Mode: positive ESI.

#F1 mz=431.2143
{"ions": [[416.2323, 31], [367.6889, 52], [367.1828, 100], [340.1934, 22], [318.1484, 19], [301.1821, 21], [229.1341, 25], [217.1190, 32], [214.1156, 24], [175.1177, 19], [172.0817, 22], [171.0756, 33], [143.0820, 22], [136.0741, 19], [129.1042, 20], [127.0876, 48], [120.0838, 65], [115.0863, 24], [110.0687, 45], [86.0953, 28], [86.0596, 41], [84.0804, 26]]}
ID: Tentative composition C18H31N4O8+. The call may need more than this one scan. It comes off at 2.1 min.

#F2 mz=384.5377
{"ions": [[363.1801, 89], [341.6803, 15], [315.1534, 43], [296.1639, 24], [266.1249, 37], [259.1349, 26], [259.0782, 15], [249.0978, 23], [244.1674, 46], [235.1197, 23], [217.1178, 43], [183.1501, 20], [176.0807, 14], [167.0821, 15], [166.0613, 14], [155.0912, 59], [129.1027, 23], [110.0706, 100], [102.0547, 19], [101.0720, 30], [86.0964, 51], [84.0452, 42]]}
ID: Fragments with one fitting formula: 129.1027 C6H13N2O+, 110.0706 C5H8N3+, 102.0547 C4H8NO2+, 86.0964 C5H12N+. Commonly read as 110.0706 (histidine immonium), 86.0964 (leucine or isoleucine immonium), though other structures fit. It comes off at 2.2 min.

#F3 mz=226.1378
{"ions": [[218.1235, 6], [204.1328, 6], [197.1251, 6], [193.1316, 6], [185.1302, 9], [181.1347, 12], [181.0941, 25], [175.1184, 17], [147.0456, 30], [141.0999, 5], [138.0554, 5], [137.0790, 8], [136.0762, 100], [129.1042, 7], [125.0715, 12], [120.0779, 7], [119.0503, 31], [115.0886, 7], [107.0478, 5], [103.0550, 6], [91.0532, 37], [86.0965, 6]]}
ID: Fragments with one fitting formula: 86.0965 C5H12N+. It comes off at 2.1 min.

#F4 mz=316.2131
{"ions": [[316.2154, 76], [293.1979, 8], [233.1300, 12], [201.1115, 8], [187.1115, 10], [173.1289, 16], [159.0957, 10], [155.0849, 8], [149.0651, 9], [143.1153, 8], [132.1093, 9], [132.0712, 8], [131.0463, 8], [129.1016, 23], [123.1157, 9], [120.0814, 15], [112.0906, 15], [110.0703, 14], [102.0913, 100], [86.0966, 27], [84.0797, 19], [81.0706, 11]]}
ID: Fragments with one fitting formula: 102.0913 C5H12NO+, 86.0966 C5H12N+. Commonly read as 86.0966 (leucine or isoleucine immonium), though other structures fit. It comes off at 2.1 min.

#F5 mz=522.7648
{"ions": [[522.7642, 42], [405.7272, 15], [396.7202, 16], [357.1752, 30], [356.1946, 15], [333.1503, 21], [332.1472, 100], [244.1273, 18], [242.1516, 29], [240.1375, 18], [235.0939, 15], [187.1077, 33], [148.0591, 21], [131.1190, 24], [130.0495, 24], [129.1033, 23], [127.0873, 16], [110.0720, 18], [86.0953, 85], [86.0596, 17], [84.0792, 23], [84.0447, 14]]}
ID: Fragments with one fitting formula: 130.0495 C5H8NO3+, 86.0596 C4H8NO+, 84.0447 C4H6NO+. It comes off at 2.1 min.

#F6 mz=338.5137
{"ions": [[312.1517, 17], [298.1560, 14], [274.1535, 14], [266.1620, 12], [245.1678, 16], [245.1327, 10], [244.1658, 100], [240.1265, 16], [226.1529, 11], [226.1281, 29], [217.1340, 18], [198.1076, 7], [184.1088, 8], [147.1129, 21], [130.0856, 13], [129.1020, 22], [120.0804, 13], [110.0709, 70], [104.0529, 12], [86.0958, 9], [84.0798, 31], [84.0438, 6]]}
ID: Fragments with one fitting formula: 129.1020 C6H13N2O+, 120.0804 C8H10N+, 110.0709 C5H8N3+, 86.0958 C5H12N+, 84.0438 C4H6NO+. Commonly read as 110.0709 (histidine immonium), though other structures fit. It comes off at 2.2 min.

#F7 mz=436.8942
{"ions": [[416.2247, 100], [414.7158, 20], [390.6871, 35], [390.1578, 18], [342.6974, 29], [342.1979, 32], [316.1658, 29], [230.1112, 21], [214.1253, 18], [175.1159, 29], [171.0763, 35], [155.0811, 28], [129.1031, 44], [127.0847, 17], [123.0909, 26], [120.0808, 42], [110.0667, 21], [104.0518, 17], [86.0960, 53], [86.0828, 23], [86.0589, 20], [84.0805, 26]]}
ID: Fragments with one fitting formula: 171.0763 C7H11N2O3+, 155.0811 C7H11N2O2+, 120.0808 C8H10N+, 86.0960 C5H12N+, 84.0805 C5H10N+. Commonly read as 120.0808 (phenylalanine immonium), 86.0960 (leucine or isoleucine immonium), 84.0805 (lysine or pipecolate immonium), though other structures fit. It comes off at 2.1 min.

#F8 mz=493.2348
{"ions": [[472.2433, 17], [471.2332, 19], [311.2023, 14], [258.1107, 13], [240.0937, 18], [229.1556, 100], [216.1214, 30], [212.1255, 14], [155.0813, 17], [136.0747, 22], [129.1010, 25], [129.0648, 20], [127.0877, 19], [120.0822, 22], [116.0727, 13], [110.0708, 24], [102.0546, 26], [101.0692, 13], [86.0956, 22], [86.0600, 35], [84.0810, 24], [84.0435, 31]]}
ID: Fragments with one fitting formula: 155.0813 C7H11N2O2+, 110.0708 C5H8N3+, 102.0546 C4H8NO2+, 86.0600 C4H8NO+, 84.0810 C5H10N+. Commonly read as 110.0708 (histidine immonium), 84.0810 (lysine or pipecolate immonium), though other structures fit. It comes off at 2.1 min.

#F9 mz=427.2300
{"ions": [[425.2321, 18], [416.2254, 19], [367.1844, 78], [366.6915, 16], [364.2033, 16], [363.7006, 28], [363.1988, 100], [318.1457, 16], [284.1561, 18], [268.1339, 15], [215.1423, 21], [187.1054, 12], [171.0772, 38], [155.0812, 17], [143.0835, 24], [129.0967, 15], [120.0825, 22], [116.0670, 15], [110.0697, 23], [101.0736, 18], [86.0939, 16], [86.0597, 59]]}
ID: Fragments with one fitting formula: 155.0812 C7H11N2O2+, 86.0597 C4H8NO+. It comes off at 2.1 min.

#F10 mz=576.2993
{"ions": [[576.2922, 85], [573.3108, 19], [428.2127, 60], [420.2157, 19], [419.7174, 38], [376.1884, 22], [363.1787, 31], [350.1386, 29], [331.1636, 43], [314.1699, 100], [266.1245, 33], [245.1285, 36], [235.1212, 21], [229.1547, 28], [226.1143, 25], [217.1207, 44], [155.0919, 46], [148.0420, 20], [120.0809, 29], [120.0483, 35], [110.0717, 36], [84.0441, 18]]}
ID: Fragments with one fitting formula: 120.0809 C8H10N+, 84.0441 C4H6NO+. Commonly read as 120.0809 (phenylalanine immonium), 84.0441 (glutamate or glutamine fragment), though other structures fit. It comes off at 2.1 min.

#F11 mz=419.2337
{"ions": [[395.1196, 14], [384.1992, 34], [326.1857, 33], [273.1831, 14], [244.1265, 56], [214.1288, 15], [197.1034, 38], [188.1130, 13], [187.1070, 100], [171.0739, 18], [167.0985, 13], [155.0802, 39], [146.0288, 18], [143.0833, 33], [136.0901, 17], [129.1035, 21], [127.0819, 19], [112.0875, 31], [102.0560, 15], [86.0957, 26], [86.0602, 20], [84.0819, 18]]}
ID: Tentative composition C26H31N2O3+. It comes off at 2.1 min.

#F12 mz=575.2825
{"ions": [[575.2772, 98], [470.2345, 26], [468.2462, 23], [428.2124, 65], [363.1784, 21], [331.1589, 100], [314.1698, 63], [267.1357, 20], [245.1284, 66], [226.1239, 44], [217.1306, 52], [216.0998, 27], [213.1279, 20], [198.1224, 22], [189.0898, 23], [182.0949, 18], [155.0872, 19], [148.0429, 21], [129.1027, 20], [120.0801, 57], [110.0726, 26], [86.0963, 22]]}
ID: Fragments with one fitting formula: 129.1027 C6H13N2O+, 86.0963 C5H12N+. Commonly read as 86.0963 (leucine or isoleucine immonium), though other structures fit. It comes off at 2.1 min.

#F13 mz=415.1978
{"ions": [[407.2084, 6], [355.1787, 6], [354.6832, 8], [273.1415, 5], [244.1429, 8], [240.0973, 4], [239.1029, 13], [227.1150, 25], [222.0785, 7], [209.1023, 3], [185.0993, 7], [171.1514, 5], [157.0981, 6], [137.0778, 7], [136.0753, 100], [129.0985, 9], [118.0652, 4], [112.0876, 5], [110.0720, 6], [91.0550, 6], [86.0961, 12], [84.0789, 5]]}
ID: Fragments with one fitting formula: 136.0753 C8H10NO+, 86.0961 C5H12N+. Commonly read as 136.0753 (tyrosine immonium), though other structures fit. It comes off at 2.2 min.

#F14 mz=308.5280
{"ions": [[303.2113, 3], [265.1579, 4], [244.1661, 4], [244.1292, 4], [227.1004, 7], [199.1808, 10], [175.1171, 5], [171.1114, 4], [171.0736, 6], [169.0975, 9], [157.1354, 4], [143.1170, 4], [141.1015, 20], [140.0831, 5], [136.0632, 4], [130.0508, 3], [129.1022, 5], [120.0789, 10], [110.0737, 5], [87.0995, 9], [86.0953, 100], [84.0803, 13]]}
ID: Fragments with one fitting formula: 84.0803 C5H10N+. It comes off at 2.1 min.

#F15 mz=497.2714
{"ions": [[497.2729, 26, "precursor"], [477.2337, 5], [464.4786, 4], [431.9311, 4], [408.7016, 6], [383.1606, 6], [381.1846, 4], [346.1671, 4], [331.0645, 4], [281.0351, 4], [259.1118, 8], [250.1264, 5], [231.1148, 20], [230.1155, 100], [184.1089, 5], [167.0822, 4, "C8H11N2O2+"], [155.0808, 13, "C7H11N2O2+"], [137.0600, 4], [130.8783, 4], [127.0878, 24], [102.0869, 4], [86.0911, 8]]}
ID: C22H37N6O7+; most likely C22H36N6O7 as [M+H]+. No structure assigned. This scan alone may not settle the call. Confidence 0.87. It comes off at 2.0 min.
Possible structures for C22H36N6O7 [M+H]+ (probability): CCC(C)C(NC(=O)C1CCCN1C(=O)CN)C(=O)N1CCCC1C(=O)NC(CC(N)=O)C(=O)O (19%) | CCC(C)C(NC(=O)CNC(=O)C1CCCN1)C(=O)N1CCCC1C(=O)NC(CC(N)=O)C(=O)O (in silico) (3%) | none of these (78%)

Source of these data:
Source given for the study: Homo sapiens
MS platform: maXis
Study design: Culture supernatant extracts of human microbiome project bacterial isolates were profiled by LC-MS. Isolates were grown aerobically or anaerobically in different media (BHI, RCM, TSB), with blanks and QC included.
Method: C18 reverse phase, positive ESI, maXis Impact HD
Setting: anaerobic
Material: culture supernatant
Extract: SPE, 100% methanol elution
Medium: reinforced clostridial medium
Data set: HMP cultures full set
